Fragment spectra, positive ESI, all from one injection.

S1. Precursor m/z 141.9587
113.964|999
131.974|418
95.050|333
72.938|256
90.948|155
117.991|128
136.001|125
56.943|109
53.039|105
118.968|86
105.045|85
Likely inorganic or metal-containing ion. Estimated probability 0.80. Eluted at 3.2 min. CE 35.

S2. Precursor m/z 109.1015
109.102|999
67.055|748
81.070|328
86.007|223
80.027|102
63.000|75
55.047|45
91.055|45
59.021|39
Tentative composition C8H13+. Estimated probability 0.63. The spectrum may be mixed. Eluted at 3.9 min. CE 35.
Peak formulas, by exact mass: 67.055 = C5H7+; 81.070 = C6H9+; 109.102 = precursor

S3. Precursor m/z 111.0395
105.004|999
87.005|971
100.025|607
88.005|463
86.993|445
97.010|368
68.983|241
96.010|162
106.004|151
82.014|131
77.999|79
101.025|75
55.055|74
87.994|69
Unknown. Eluted at 3.4 min. CE 35.

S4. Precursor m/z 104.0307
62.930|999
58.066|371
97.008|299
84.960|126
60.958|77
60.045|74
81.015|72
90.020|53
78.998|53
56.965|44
Not annotated. The spectrum may be mixed. Eluted at 3.9 min. CE 35.

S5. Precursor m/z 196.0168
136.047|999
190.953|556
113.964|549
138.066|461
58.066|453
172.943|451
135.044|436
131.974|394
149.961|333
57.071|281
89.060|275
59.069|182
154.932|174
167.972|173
No confident match or formula. The spectrum may be mixed. Eluted at 4.1 min. CE 35.

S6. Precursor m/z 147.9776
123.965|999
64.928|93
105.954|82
Likely inorganic or metal-containing ion. Estimated probability 0.80. The spectrum may be mixed. Eluted at 4.3 min. CE 35.

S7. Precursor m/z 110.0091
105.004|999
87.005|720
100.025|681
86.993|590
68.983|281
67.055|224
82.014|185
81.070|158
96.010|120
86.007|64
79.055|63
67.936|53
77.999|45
Probably not a sample metabolite as such: magnesium adduct ion, MgC3H4NO2+. Estimated probability 0.88. The spectrum may be mixed. Eluted at 3.2 min. CE 35.

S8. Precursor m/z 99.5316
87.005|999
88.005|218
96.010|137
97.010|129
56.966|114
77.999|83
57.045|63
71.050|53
Not annotated. The spectrum may be mixed. Eluted at 3.1 min. CE 35.

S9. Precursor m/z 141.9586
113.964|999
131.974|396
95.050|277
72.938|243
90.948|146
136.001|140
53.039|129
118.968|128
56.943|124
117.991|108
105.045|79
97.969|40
Likely inorganic or metal-containing ion. Estimated probability 0.80. The spectrum may be mixed. Eluted at 4.1 min. CE 35.

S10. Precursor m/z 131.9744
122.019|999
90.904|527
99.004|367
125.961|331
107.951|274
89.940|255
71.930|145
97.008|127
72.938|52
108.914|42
Likely inorganic or metal-containing ion. Estimated probability 0.80. Eluted at 3.4 min. CE 35.

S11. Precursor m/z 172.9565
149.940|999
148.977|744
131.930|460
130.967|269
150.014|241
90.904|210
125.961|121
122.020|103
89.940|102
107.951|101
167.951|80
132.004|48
Likely inorganic or metal-containing ion. Estimated probability 0.80. Eluted at 3.1 min. CE 35.

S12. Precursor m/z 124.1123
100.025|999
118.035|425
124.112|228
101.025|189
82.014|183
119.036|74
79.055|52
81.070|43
Ion formula C8H14N+; adduct and structure open. May be an in-source fragment. Much of the strong signal is not assigned to this ion. The spectrum may be mixed. Eluted at 3.9 min. CE 35.

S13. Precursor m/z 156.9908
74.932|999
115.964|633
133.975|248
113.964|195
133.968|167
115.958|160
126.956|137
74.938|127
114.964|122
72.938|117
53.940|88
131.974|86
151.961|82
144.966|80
Likely inorganic or metal-containing ion. Estimated probability 0.80. The spectrum may be mixed. Eluted at 3.1 min. CE 35.

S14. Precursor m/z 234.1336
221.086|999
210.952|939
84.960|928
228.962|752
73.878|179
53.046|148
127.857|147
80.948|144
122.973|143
Tentative composition C10H20NO5+. Much of the strong signal is not assigned to this ion. Eluted at 3.8 min. CE 35.

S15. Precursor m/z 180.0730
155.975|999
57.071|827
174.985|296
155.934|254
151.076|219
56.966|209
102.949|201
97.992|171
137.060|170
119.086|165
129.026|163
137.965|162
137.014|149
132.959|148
Not annotated. Eluted at 3.4 min. CE 35.

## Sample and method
Instrument: Thermo Q Exactive HF hybrid Orbitrap
Sample: run type: pooled QC; material: Phytoplankton
Study: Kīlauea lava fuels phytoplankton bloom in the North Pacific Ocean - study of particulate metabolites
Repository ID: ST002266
